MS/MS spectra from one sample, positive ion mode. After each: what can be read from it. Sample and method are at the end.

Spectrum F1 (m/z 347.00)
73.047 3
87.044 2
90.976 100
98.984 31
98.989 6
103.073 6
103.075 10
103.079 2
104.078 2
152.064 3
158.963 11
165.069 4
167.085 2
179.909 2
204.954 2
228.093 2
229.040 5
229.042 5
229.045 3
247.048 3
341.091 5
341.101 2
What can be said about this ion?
Reads as inorganic or metal-containing ion. This scan alone may not settle the call. Confidence 0.78. Retention time: 1.3 min.

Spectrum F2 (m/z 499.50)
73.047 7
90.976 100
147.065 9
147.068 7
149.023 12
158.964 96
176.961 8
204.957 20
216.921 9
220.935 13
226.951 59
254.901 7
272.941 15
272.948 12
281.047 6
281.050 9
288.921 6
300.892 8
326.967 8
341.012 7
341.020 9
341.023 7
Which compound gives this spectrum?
Reads as inorganic or metal-containing ion. Confidence 0.80. Retention time: 1.3 min.

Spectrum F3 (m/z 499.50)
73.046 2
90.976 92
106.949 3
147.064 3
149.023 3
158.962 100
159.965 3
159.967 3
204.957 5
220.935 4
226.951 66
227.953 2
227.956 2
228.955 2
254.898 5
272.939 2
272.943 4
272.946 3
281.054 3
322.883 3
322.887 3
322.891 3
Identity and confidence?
Reads as inorganic or metal-containing ion. Confidence 0.80. Retention time: 1.3 min.

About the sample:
Study organism: Water
Run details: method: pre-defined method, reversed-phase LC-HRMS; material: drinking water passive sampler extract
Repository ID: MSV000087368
